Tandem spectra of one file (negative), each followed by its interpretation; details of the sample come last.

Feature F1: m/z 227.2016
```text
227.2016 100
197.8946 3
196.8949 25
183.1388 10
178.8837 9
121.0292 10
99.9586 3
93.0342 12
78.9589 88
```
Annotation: Tentative composition C14H27O2-. Elutes at 17.7 min. Energy setting: 40.

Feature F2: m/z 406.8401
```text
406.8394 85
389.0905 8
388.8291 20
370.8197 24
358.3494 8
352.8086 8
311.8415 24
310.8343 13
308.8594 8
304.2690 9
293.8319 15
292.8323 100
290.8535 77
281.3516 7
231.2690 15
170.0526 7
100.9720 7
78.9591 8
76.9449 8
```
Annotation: Likely inorganic or metal-containing ion. Confidence 0.80. Elutes at 17.7 min. Energy setting: 40.

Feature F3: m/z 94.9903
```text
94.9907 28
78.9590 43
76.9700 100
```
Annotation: Tentative composition CH4O3P-. Much of the strong signal is not assigned to this ion. The spectrum may be mixed. Elutes at 17.7 min. Energy setting: 40.

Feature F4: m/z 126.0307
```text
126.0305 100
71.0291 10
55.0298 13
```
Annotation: Likely formula C4H5N3O2 ([M-H]-, ion C4H4N3O2-). A better scan would help confirm this. Confidence 0.89. Elutes at 17.7 min. Energy setting: 40.
Structure candidates for C4H5N3O2 [M-H]-, most likely first: 5-Aminouracil, Nc1c[nH]c(=O)[nH]c1=O: 10%; 6-Azathymine, Cc1n[nH]c(=O)[nH]c1=O: 6%; none of these: 84%
Fragment ions: m/z 55.0298 C2H3N2- (C2HNO2 lost); m/z 126.0305 precursor

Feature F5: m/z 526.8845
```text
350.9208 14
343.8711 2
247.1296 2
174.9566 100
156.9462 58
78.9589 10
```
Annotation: Likely inorganic or metal-containing ion. Confidence 0.80. Elutes at 17.7 min. Energy setting: 40.

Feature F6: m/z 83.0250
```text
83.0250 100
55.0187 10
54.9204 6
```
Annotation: Composition C3H3N2O-; not identified further. A better scan would help confirm this. Elutes at 17.7 min. Energy setting: 40.

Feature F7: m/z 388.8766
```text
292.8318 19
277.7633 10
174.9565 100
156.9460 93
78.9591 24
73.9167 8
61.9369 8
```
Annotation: Likely inorganic or metal-containing ion. Confidence 0.80. Elutes at 17.7 min. Energy setting: 40.

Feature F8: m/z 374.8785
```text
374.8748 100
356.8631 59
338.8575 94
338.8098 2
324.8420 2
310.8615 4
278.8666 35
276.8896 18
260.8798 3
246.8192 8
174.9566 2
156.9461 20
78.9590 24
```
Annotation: Likely inorganic or metal-containing ion. Confidence 0.80. Elutes at 17.7 min. Energy setting: 40.

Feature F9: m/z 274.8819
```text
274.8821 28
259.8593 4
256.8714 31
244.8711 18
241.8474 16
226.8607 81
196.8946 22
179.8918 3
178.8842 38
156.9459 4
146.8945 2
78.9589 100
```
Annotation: Likely inorganic or metal-containing ion. Confidence 0.80. Elutes at 17.7 min. Energy setting: 40.

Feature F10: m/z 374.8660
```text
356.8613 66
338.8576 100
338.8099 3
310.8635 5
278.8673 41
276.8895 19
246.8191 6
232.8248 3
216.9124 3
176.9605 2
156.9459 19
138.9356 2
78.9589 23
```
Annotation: Likely inorganic or metal-containing ion. Confidence 0.80. The spectrum may be mixed. Elutes at 17.7 min. Energy setting: 40.

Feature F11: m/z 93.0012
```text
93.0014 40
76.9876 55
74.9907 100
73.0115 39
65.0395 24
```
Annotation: Tentative composition C2H5O2S-. This ion alone may not settle the call. The spectrum may be mixed. Elutes at 17.7 min. Energy setting: 40.

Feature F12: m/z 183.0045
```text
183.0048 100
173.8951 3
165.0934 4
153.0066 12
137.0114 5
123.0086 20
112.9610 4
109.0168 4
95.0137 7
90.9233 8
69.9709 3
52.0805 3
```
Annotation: Likely formula C6H4N2O5 ([M-H]-, ion C6H3N2O5-). Elutes at 17.7 min. Energy setting: 40.

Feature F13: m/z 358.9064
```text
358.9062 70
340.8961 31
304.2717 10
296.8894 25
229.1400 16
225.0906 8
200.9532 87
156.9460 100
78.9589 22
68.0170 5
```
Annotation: Likely inorganic or metal-containing ion. Confidence 0.80. Elutes at 17.7 min. Energy setting: 40.

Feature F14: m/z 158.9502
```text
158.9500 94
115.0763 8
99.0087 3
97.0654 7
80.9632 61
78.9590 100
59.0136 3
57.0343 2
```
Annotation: Likely inorganic or metal-containing ion. Confidence 0.80. The spectrum may be mixed. Elutes at 17.7 min. Energy setting: 40.

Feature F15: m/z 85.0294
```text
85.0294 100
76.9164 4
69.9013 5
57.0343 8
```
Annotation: Likely formula C4H6O2 ([M-H]-, ion C4H5O2-). Elutes at 17.7 min. Energy setting: 40.

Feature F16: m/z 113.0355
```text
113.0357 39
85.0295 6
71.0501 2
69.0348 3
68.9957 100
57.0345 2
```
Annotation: Likely formula C4H6N2O2 ([M-H]-, ion C4H5N2O2-). Much of the strong signal is not assigned to this ion. The spectrum may be mixed. Elutes at 17.7 min. Energy setting: 40.

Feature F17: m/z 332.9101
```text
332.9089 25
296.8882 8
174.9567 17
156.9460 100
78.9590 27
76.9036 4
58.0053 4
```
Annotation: Likely inorganic or metal-containing ion. Confidence 0.80. Elutes at 17.7 min. Energy setting: 40.

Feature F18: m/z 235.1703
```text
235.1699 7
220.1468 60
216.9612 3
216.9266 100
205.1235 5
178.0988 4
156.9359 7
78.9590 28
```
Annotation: Likely formula C15H24O2 ([M-H]-, ion C15H23O2-). Much of the strong signal is not assigned to this ion. The spectrum may be mixed. Elutes at 17.7 min. Energy setting: 40.

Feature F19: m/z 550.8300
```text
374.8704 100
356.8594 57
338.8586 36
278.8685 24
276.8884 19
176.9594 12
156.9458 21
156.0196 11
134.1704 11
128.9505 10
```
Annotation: Likely inorganic or metal-containing ion. Confidence 0.80. Elutes at 17.7 min. Energy setting: 40.

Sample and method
Acquired on: Thermo Q Exactive HF-X Orbitrap
Preparation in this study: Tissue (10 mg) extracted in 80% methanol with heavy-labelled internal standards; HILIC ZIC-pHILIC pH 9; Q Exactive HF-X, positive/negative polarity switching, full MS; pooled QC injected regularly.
Run type: pooled QC
Method: data-dependent MS/MS, negative mode
Sample: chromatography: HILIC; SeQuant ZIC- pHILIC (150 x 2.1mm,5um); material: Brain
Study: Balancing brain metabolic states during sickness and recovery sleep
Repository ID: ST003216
